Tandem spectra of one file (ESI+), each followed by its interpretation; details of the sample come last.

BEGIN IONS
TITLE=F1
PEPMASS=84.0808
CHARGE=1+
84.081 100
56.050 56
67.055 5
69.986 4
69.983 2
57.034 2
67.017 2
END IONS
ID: Likely formula C5H9N ([M+H]+, ion C5H10N+). Estimated probability 0.85. tR 0.1 min. CE 30.
Annotated peaks: 56.050: C3H6N+ (C2H4 lost) | 67.055: C5H7+ (NH3 lost) | 84.081: C5H10N+ (precursor)
Candidates, with the chance of each: 8% Pentanenitrile, CCCCC#N as [M+H]+ | 3% Prolinol, OCC1CCCN1 as [M+H-H2O]+ | 89% other

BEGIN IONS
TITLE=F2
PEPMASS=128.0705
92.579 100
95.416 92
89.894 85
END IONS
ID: Best ion formula, uncertain: C6H10NO2+. Another ion of the same compound would help confirm this. Much of the strong signal is not assigned to this ion. tR 0.1 min. CE 30.

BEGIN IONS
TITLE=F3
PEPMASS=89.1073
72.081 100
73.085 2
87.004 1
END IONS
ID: Likely formula C4H12N2 ([M+H]+, ion C4H13N2+). Class: Organonitrogen compounds. Estimated probability 0.77. tR 0.7 min. CE 30.
Annotated peaks: 72.081: C4H10N+ (NH3 lost)
Candidates for C4H12N2 [M+H]+, with the chance of each: 34% Putrescine, NCCCCN | 6% 1,1-Dimethylethylenediamine, CN(C)CCN | 4% N-Ethylethylenediamine, CCNCCN | 56% other

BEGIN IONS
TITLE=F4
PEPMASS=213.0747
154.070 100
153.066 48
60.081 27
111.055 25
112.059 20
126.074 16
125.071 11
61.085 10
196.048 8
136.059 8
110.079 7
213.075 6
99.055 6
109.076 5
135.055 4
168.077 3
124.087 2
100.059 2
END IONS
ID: The ion is C6H14KN4O2+. Another ion of the same compound would help confirm this. Much of the strong signal is not assigned to this ion. tR 0.7 min. CE 30.

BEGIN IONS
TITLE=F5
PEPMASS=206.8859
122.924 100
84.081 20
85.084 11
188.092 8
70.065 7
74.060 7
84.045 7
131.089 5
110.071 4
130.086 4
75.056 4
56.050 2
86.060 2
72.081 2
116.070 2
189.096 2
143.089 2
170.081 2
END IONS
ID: No formula scored well. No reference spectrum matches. tR 0.7 min. CE 30.

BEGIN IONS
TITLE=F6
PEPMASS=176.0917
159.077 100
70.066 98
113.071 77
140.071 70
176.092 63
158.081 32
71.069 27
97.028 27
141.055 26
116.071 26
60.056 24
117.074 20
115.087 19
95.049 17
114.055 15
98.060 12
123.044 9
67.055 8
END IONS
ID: Likely formula C7H13NO4 ([M+H]+, ion C7H14NO4+). Estimated probability 0.75. tR 0.8 min. CE 30.
Annotated peaks: 67.055: C5H7+ | 70.066: C4H8N+ | 95.049: C6H7O+ (CH7NO3 lost) | 97.028: C5H5O2+ (C2H9NO2 lost) | 98.060: C5H8NO+ (C2H6O3 lost) | 114.055: C5H8NO2+ (C2H6O2 lost) | 116.071: C5H10NO2+ (C2H4O2 lost) | 123.044: C7H7O2+ (2 H2O + NH3 lost) | 140.071: C7H10NO2+ (2 H2O lost) | 141.055: C7H9O3+ (H2O + NH3 lost) | 158.081: C7H12NO3+ (H2O lost) | 176.092: C7H14NO4+ (precursor)
Candidates for C7H13NO4 [M+H]+, with the chance of each: 8% Calistegin B2, OC1C2CCC(O)(N2)C(O)C1O | 4% 2-[(2S,4S,5S)-5-amino-4-hydroxyoxan-2-yl]acetic acid, NC1COC(CC(=O)O)CC1O | 88% other

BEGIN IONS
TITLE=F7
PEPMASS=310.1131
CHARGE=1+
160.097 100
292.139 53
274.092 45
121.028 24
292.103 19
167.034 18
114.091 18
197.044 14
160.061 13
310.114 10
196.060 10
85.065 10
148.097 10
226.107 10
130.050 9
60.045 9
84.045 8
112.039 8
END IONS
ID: [M+H]+ of C11H19NO9; probably N-acetylneuraminate, CC(=O)NC1C(O)CC(O)(C(=O)O)OC1C(O)C(O)CO or a near isomer. Estimated probability 0.82. tR 0.8 min. CE 30.
Annotated peaks: 60.045: C2H6NO+ | 84.045: C4H6NO+ | 85.065: C5H9O+ | 112.039: C5H6NO2+ | 114.091: C6H12NO+ | 121.028: C7H5O2+ | 130.050: C5H8NO3+ | 148.097: C6H14NO3+ | 160.061: C6H10NO4+ | 160.097: C7H14NO3+ | 167.034: C8H7O4+ | 196.060: C9H10NO4+ | 197.044: C9H9O5+ | 274.092: C11H16NO7+ (2 H2O lost) | 292.103: C11H18NO8+ (H2O lost) | 310.114: C11H20NO9+ (precursor)
Candidates for C11H19NO9 [M+H]+, with the chance of each: 48% N-acetylneuraminate, CC(=O)NC1C(O)CC(O)(C(=O)O)OC1C(O)C(O)CO | 14% Aceneuramic acid, CC(=O)NC(C(O)CC(=O)C(=O)O)C(O)C(O)C(O)CO | 6% CC(=O)NC(C(O)C(O)CO)C1OC(O)(C(=O)O)CC1O | 5% CC(=O)NC1C(O)CC(O)(C(=O)O)OC(C(O)CO)C1O | 4% CN(C=O)C1C(O)CC(O)(C(=O)O)OC1C(O)C(O)CO | 23% other

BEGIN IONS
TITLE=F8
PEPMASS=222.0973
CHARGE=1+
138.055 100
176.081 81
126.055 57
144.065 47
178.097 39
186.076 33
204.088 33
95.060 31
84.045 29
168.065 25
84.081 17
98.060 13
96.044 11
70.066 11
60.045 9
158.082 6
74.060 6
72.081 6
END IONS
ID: [M+H]+ of C8H15NO6; probably N-acetylglucosamine, CC(=O)NC1C(O)OC(CO)C(O)C1O or a near isomer. Estimated probability 0.71. tR 0.8 min. CE 30.
Annotated peaks: 60.045: C2H6NO+ | 70.066: C4H8N+ | 72.081: C4H10N+ | 74.060: C3H8NO+ | 84.045: C4H6NO+ | 84.081: C5H10N+ | 96.044: C5H6NO+ | 98.060: C5H8NO+ | 126.055: C6H8NO2+ (C2H8O4 lost) | 138.055: C7H8NO2+ (CH8O4 lost) | 144.065: C6H10NO3+ (C2H6O3 lost) | 158.082: C7H12NO3+ (CH2O2 + H2O lost) | 168.065: C8H10NO3+ (3 H2O lost) | 186.076: C8H12NO4+ (2 H2O lost)

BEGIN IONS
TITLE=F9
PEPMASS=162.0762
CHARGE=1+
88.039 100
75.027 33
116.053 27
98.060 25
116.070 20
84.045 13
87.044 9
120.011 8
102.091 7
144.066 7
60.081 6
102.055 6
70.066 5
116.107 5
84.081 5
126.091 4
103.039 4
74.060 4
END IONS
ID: Likely formula C6H11NO4 ([M+H]+, ion C6H12NO4+). Class: Carboxylic acids and derivatives. Estimated probability 0.88. The spectrum may be mixed. tR 0.8 min. CE 30.
Annotated peaks: 60.081: C3H10N+ | 70.066: C4H8N+ (C2H4O4 lost) | 74.060: C3H8NO+ (C3H4O3 lost) | 84.045: C4H6NO+ (C2H6O3 lost) | 84.081: C5H10N+ (CH2O4 lost) | 87.044: C4H7O2+ (C2H5NO2 lost) | 88.039: C3H6NO2+ (C3H6O2 lost) | 98.060: C5H8NO+ (CH2O2 + H2O lost) | 102.055: C4H8NO2+ (C2H4O2 lost) | 103.039: C4H7O3+ (C2H5NO lost) | 116.070: C5H10NO2+ (CH2O2 lost) | 144.066: C6H10NO3+ (H2O lost)

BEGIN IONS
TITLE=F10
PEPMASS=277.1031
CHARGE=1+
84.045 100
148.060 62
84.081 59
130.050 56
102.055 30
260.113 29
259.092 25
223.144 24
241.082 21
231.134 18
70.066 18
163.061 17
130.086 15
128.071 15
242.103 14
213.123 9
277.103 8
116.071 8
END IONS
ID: [M+H]+ of C10H16N2O7; best candidate, uncertain: .gamma.-Glutamyl-L-glutamic Acid, NC(CCC(=O)NC(CCC(=O)O)C(=O)O)C(=O)O. Class: Carboxylic acids and derivatives. Estimated probability 0.52. tR 0.8 min. CE 30.
Annotated peaks: 70.066: C4H8N+ | 84.045: C4H6NO+ | 84.081: C5H10N+ | 102.055: C4H8NO2+ | 116.071: C5H10NO2+ | 128.071: C6H10NO2+ | 130.050: C5H8NO3+ | 130.086: C6H12NO2+ | 148.060: C5H10NO4+ | 241.082: C10H13N2O5+ (2 H2O lost) | 259.092: C10H15N2O6+ (H2O lost) | 277.103: C10H17N2O7+ (precursor)
Candidates for C10H16N2O7 [M+H]+, with the chance of each: 52% .gamma.-Glutamyl-L-glutamic Acid, NC(CCC(=O)NC(CCC(=O)O)C(=O)O)C(=O)O | 9% Glu-glu, NC(CCC(=O)O)C(=O)NC(CCC(=O)O)C(=O)O | 39% other

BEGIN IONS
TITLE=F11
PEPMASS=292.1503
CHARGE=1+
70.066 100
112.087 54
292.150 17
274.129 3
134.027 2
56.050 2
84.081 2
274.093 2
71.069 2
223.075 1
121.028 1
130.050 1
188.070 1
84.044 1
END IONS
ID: Mass differences fit C6H12O6 to 112.087. Tentative formulas, best first: C11H22N3O6+ 0.83. If right, neutral C11H21N3O6, [M+H]+. Under C11H22N3O6+: assigned ions: 112.087 C5H10N3+, 70.066 C4H8N+. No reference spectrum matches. tR 0.9 min. CE 30.

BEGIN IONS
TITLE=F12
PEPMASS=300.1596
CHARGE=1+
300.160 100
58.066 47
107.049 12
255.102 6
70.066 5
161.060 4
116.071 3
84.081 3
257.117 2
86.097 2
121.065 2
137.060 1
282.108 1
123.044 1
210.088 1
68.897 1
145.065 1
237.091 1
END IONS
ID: [M]+ of C18H22NO3, probably C[N+]1(C)CCc2cc(O)c(O)cc2C1Cc1ccc(O)cc1. Class: Isoquinolines and derivatives. Estimated probability 0.72. tR 0.9 min. CE 30.
Annotated peaks: 58.066: C3H8N+ dimethyliminium | 70.066: C4H8N+ | 84.081: C5H10N+ | 86.097: C5H12N+ | 107.049: C7H7O+ hydroxybenzyl | 116.071: C5H10NO2+ | 161.060: C10H9O2+ | 255.102: C16H15O3+ (C2H7N lost) | 257.117: C16H17O3+ (C2H5N lost) | 300.160: C18H22NO3+ (precursor)
Candidates for C18H22NO3 [M]+, with the chance of each: 72% C[N+]1(C)CCc2cc(O)c(O)cc2C1Cc1ccc(O)cc1 | 28% other

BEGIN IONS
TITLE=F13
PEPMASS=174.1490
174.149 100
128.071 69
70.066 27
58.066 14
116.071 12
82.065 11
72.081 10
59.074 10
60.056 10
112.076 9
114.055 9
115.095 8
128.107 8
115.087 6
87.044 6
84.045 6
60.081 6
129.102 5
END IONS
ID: The ion is C9H20NO2+. Estimated probability 0.99. The spectrum may be mixed. tR 0.9 min. CE 30.
Annotated peaks: 58.066: C3H8N+ | 60.081: C3H10N+ | 70.066: C4H8N+ | 72.081: C4H10N+ | 82.065: C5H8N+ (C4H12O2 lost) | 84.045: C4H6NO+ (C5H14O lost) | 87.044: C4H7O2+ (C5H13N lost) | 112.076: C6H10NO+ (C3H10O lost) | 116.071: C5H10NO2+ (C4H10 lost) | 128.107: C7H14NO+ (C2H6O lost) | 174.149: C9H20NO2+ (precursor)

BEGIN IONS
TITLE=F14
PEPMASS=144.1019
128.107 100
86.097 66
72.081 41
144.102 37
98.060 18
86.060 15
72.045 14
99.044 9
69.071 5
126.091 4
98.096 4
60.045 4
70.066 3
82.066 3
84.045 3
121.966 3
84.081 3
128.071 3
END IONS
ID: The ion is C7H14NO2+. Estimated probability 1.00. tR 1.0 min. CE 30.
Annotated peaks: 60.045: C2H6NO+ (C5H8O lost) | 69.071: C5H9+ (C2H5NO2 lost) | 72.045: C3H6NO+ (C4H8O lost) | 72.081: C4H10N+ (C3H4O2 lost) | 86.060: C4H8NO+ (C3H6O lost) | 86.097: C5H12N+ (C2H2O2 lost) | 98.060: C5H8NO+ (C2H6O lost) | 98.096: C6H12N+ (CH2O2 lost) | 99.044: C5H7O2+ (C2H7N lost) | 126.091: C7H12NO+ (H2O lost) | 144.102: C7H14NO2+ (precursor)

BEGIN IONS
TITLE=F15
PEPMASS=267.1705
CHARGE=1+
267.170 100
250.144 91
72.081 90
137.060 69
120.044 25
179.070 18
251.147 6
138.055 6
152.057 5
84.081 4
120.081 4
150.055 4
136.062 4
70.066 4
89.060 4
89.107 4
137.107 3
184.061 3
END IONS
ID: Tentatively COc1cc(CCC(=O)NCCCCN)ccc1O or a related isomer (C14H22N2O3, [M+H]+). Class: Phenols. Estimated probability 0.52. tR 1.0 min. CE 30.
Annotated peaks: 70.066: C4H8N+ | 72.081: C4H10N+ | 84.081: C5H10N+ | 120.044: C7H6NO+ | 120.081: C8H10N+ | 137.060: C8H9O2+ | 138.055: C7H8NO2+ | 150.055: C8H8NO2+ | 179.070: C10H11O3+ (C4H12N2 lost) | 250.144: C14H20NO3+ (NH3 lost) | 267.170: C14H23N2O3+ (precursor)
Candidates for C14H22N2O3 [M+H]+, with the chance of each: 43% COc1cc(CCC(=O)NCCCCN)ccc1O | 57% other

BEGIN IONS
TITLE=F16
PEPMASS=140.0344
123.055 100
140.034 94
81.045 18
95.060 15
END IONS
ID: The ion is C6H6NO3+. This scan alone may not settle the call. Much of the strong signal is not assigned to this ion. tR 1.0 min. CE 30.

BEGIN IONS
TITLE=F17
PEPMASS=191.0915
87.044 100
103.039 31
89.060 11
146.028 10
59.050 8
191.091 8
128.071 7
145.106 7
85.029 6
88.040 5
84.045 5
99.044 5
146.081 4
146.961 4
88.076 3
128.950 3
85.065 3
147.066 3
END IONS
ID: The ion is C8H15O5+. This scan alone may not settle the call. Estimated probability 0.96. tR 1.0 min. CE 30.
Annotated peaks: 59.050: C3H7O+ | 85.029: C4H5O2+ | 87.044: C4H7O2+ | 89.060: C4H9O2+ | 99.044: C5H7O2+ (C3H8O3 lost) | 103.039: C4H7O3+ (C4H8O2 lost) | 191.091: C8H15O5+ (precursor)
Candidates for C8H14O5 [M+H]+, with the chance of each: 15% 2-(1,3-dioxolan-2-ylmethoxymethyl)-1,3-dioxolane, C1COC(COCC2OCCO2)O1 | 3% 2-[2-[2-(2-hydroxyethoxy)ethenoxy]ethenoxy]ethanol, OCCOC=COC=COCCO | 82% other

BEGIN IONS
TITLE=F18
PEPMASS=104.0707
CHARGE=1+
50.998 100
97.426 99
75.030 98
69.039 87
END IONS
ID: The ion is C4H10NO2+. Much of the strong signal is not assigned to this ion. tR 1.1 min. CE 30.

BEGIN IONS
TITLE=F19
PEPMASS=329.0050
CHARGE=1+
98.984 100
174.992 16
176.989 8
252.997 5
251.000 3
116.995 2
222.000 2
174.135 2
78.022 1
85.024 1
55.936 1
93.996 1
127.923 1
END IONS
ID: Best ion formula, uncertain: C9H19Cl3O4P+. The selected precursor is its M+2 isotope peak. Estimated probability 0.78. tR 1.2 min. CE 30.

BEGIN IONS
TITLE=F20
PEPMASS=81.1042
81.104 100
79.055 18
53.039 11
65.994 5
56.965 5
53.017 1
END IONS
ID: No formula scored well. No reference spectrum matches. tR 1.2 min. CE 30.

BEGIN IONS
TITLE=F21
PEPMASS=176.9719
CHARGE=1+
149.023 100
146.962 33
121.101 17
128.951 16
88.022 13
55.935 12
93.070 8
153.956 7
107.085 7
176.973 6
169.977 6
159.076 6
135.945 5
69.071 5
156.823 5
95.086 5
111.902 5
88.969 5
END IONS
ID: Reads as inorganic or metal-containing ion. Estimated probability 0.80. The spectrum may be mixed. tR 1.2 min. CE 30.

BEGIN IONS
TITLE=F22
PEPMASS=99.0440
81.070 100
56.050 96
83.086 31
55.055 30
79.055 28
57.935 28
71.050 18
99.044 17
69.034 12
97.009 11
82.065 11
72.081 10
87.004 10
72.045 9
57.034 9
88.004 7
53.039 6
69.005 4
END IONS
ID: Best ion formula, uncertain: C5H7O2+. May be an in-source fragment. Much of the strong signal is not assigned to this ion. The spectrum may be mixed. tR 1.2 min. CE 30.

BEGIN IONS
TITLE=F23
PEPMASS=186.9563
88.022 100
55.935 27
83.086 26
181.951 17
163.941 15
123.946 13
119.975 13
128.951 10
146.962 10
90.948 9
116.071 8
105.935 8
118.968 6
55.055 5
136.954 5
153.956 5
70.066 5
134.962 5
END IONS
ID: Reads as inorganic or metal-containing ion. Estimated probability 0.80. The spectrum may be mixed. tR 1.2 min. CE 30.

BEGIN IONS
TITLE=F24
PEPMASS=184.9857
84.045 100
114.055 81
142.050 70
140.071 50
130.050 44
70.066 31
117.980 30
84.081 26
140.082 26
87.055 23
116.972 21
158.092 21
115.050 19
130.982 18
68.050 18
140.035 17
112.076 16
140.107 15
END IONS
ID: Reads as inorganic or metal-containing ion. This scan alone may not settle the call. Estimated probability 0.78. tR 1.3 min. CE 30.

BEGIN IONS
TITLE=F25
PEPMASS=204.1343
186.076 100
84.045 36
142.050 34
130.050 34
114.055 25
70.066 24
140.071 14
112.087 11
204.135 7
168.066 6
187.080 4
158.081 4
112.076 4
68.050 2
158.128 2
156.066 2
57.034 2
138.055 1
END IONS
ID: The ion is C8H18N3O3+. Class: Carboxylic acids and derivatives. Another ion of the same compound would help confirm this. Estimated probability 0.98. The spectrum may be mixed. tR 1.3 min. CE 30.
Annotated peaks: 70.066: C4H8N+ | 84.045: C4H6NO+ | 112.087: C5H10N3+ (C3H8O3 lost) | 114.055: C5H8NO2+ (C3H10N2O lost) | 130.050: C5H8NO3+ (C3H10N2 lost) | 140.071: C7H10NO2+ (CH8N2O lost) | 204.135: C8H18N3O3+ (precursor)

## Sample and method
Acquired on: Thermo Scientific Q Exactive Plus
Accession: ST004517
